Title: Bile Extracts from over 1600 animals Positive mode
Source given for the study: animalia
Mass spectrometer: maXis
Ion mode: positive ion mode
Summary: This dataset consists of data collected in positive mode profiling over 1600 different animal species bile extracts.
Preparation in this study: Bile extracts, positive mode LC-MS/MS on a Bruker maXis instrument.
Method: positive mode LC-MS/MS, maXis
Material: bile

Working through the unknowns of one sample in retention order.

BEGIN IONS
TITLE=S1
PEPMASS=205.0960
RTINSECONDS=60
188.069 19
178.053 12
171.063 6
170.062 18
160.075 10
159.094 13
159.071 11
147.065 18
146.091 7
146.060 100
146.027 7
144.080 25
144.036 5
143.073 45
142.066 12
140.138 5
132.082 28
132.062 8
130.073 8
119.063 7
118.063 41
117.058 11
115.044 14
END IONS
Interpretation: Ion formula C11H13N2O2+; adduct and structure open. This scan alone may not settle the call.
Candidates for C11H12N2O2 [M+H]+, with the chance of each: Tryptophan, NC(Cc1c[nH]c2ccccc12)C(=O)O, p=0.19; other, p=0.81
Fragment ions: 188.069 C11H10NO2+ (NH3 lost); 160.075 C10H10NO+ (CH3NO lost); 146.060 C9H8NO+ (C2H5NO lost); 144.080 C10H10N+ (CH3NO2 lost)

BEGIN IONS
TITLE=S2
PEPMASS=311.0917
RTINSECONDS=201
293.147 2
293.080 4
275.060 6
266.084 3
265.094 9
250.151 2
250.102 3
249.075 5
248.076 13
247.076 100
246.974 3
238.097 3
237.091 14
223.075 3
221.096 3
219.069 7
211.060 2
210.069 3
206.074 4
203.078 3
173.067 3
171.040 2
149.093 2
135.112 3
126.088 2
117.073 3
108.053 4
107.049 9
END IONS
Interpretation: Likely formula C18H14O5 ([M+H]+, ion C18H15O5+). This scan alone may not settle the call.
Fragment ions: 247.076 C17H11O2+ (CH2O2 + H2O lost); 237.091 C16H13O2+ (C2H2O3 lost); 107.049 C7H7O+

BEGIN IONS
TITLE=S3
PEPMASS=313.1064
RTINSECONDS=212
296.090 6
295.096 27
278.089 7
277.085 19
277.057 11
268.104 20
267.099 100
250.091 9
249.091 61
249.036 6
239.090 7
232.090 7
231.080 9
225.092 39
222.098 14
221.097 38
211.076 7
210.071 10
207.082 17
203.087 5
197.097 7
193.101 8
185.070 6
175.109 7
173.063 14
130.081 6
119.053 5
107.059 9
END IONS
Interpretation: Likely formula C18H16O5 ([M+H]+, ion C18H17O5+).
Fragment ions: 295.096 C18H15O4+ (H2O lost); 277.085 C18H13O3+ (2 H2O lost); 267.099 C17H15O3+ (CH2O2 lost); 249.091 C17H13O2+ (CH2O2 + H2O lost); 231.080 C17H11O+ (CH6O4 lost); 225.092 C15H13O2+ (C3H4O3 lost); 221.097 C16H13O+ (C2H4O4 lost); 211.076 C14H11O2+; 193.101 C15H13+

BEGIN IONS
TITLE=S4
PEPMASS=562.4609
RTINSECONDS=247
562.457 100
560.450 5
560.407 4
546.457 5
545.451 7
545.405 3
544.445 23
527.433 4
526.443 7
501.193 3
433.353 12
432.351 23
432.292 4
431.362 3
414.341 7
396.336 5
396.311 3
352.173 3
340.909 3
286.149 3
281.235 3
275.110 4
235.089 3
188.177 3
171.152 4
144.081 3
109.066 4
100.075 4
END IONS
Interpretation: Mass differences fit 2 H2O to 526.443. Fragments with one fitting formula: 144.081 C10H10N+. Formula: undetermined. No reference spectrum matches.

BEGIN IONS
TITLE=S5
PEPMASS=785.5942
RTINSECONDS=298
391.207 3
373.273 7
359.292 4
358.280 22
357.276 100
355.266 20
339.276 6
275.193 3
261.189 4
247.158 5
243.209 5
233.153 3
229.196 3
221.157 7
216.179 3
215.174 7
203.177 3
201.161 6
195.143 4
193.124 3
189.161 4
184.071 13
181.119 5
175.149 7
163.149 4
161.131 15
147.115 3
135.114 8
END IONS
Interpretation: Formula: undetermined. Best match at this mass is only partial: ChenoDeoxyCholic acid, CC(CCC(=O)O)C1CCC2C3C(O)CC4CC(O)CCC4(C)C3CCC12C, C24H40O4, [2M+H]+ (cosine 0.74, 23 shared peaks).

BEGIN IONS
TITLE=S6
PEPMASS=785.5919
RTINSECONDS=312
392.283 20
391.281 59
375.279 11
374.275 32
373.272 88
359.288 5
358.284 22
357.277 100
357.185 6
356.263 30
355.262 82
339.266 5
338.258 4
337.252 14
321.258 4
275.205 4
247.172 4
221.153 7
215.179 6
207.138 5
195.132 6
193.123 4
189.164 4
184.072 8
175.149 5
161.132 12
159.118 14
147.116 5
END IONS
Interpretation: Ion formula probably C48H81O8+.
Fragment ions: 391.281 C24H39O4+; 373.272 C24H37O3+; 357.277 C24H37O2+; 357.185 C25H25O2+; 355.262 C24H35O2+; 339.266 C24H35O+; 337.252 C24H33O+; 321.258 C24H33+; 221.153 C14H21O2+; 215.179 C16H23+; 207.138 C13H19O2+; 189.164 C14H21+; 161.132 C12H17+; 147.116 C11H15+

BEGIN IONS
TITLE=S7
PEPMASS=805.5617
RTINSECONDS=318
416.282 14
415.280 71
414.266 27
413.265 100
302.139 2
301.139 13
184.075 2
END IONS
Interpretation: Ion formula probably C48H78NaO8+. Another ion of the same compound would help confirm this.
Fragment ions: 301.139 C16H22NaO4+

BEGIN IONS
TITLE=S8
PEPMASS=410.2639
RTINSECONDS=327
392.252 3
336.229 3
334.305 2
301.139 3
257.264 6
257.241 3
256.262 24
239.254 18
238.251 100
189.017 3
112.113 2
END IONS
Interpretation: Probably LPE O-14:1, C19H40NO6P, as [M+H]+.
Fragment ions: 256.262 C16H34NO+; 238.251 C16H32N+

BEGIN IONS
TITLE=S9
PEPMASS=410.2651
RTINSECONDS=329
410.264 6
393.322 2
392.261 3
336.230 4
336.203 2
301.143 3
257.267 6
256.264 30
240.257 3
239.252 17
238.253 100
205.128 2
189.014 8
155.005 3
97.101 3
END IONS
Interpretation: Probably LPE O-14:1, C19H40NO6P, as [M+H]+. This scan alone may not settle the call.
Fragment ions: 410.264 C19H41NO6P+ (precursor); 256.264 C16H34NO+; 238.253 C16H32N+

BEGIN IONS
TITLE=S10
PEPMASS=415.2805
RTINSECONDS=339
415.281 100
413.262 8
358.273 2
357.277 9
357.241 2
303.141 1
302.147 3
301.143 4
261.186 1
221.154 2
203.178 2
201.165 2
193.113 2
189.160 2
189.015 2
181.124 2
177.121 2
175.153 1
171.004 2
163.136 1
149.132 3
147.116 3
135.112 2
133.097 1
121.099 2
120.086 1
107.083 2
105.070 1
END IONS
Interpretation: Ion formula probably C24H40NaO4+.

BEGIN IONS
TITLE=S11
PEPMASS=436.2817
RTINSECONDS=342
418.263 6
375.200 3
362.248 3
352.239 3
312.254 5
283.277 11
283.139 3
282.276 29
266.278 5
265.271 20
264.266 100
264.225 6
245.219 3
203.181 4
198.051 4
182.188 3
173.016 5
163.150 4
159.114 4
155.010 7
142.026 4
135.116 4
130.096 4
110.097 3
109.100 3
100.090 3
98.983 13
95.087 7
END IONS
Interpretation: Ion formula probably C21H43NO6P+.
Fragment ions: 312.254 C18H34NO3+; 282.276 C18H36NO+; 264.266 C18H34N+; 198.051 C5H13NO5P+; 155.010 C3H8O5P+; 98.983 H4O4P+; 95.087 C7H11+

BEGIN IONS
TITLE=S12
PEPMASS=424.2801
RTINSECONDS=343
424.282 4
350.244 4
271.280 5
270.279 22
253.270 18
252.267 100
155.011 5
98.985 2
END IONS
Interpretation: Likely formula C20H42NO6P ([M+H]+, ion C20H43NO6P+). Likely class: Glycerophospholipids.
Fragment ions: 424.282 C20H43NO6P+ (precursor); 270.279 C17H36NO+; 252.267 C17H34N+

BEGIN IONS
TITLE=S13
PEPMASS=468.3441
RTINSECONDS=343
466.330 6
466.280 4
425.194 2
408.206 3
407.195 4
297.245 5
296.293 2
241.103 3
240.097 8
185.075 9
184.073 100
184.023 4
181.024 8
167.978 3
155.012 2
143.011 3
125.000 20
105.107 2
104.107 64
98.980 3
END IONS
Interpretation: Tentatively the lipid LPC O-15:0 (C23H50NO6P, [M+H]+).
Fragment ions: 240.097 C8H19NO5P+; 184.073 C5H15NO4P+; 181.024 C5H10O5P+; 125.000 C2H6O4P+; 104.107 C5H14NO+

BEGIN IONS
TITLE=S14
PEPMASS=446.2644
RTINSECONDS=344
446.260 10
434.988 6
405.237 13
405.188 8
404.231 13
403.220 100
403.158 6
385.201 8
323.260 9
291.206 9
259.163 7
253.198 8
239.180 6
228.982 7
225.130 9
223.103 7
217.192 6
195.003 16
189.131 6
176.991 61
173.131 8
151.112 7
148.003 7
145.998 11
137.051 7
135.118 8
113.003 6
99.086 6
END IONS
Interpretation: Ion formula probably C20H42NNaO6P+. This scan alone may not settle the call.
Fragment ions: 446.260 C20H42NNaO6P+ (precursor); 403.220 C18H37NaO6P+ (C2H5N lost); 291.206 C15H32O3P+; 239.180 C18H23+; 176.991 C3H7NaO5P+; 173.131 C13H17+; 151.112 C10H15O+; 145.998 C2H6NNaO3P+

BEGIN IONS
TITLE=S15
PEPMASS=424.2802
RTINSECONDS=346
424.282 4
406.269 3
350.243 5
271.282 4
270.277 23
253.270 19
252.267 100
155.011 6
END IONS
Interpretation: Likely formula C20H42NO6P ([M+H]+, ion C20H43NO6P+). Likely class: Glycerophospholipids.
Fragment ions: 424.282 C20H43NO6P+ (precursor); 350.243 C17H37NO4P+ (C3H6O2 lost); 270.277 C17H36NO+; 252.267 C17H34N+; 155.011 C3H8O5P+

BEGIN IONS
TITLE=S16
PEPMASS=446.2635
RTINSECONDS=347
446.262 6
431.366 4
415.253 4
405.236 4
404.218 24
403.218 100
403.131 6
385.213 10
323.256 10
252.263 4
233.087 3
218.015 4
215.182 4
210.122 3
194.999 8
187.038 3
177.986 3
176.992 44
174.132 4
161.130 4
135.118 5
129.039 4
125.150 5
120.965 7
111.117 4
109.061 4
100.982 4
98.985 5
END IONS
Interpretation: Ion formula probably C20H42NNaO6P+. Likely class: Glycerophospholipids.
Fragment ions: 446.262 C20H42NNaO6P+ (precursor); 404.218 C17H36NNaO6P+ (C3H6 lost); 403.218 C18H37NaO6P+ (C2H5N lost); 385.213 C18H35NaO5P+ (C2H7NO lost); 323.256 C18H36NaO3+; 176.992 C3H7NaO5P+

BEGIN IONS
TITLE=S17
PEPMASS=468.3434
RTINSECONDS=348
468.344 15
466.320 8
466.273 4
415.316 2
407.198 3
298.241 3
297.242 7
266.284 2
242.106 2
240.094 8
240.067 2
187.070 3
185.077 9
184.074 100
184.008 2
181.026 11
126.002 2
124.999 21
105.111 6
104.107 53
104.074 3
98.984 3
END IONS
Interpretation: Ion formula C23H51NO6P+; adduct and structure open.

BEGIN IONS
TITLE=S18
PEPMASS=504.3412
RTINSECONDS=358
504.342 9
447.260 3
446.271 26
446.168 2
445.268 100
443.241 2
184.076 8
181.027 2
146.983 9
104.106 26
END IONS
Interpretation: Tentatively the lipid LPC O-16:0 (C24H52NO6P, [M+Na]+).
Fragment ions: 504.342 C24H52NNaO6P+ (precursor); 445.268 C21H43NaO6P+ (C3H9N lost); 146.983 C4H4O4P+; 104.106 C5H14NO+

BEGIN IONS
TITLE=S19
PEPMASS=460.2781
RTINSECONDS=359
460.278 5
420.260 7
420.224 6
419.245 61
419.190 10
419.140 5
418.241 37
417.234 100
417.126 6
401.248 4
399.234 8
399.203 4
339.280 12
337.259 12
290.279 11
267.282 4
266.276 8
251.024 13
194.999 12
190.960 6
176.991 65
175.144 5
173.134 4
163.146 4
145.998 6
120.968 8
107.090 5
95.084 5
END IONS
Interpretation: Probably LPE O-16:1, C21H44NO6P, as [M+Na]+.
Fragment ions: 460.278 C21H44NNaO6P+ (precursor); 417.234 C19H39NaO6P+ (C2H5N lost); 290.279 C18H37NNa+; 176.991 C3H7NaO5P+; 120.968 C2H2O4P+; 95.084 C7H11+
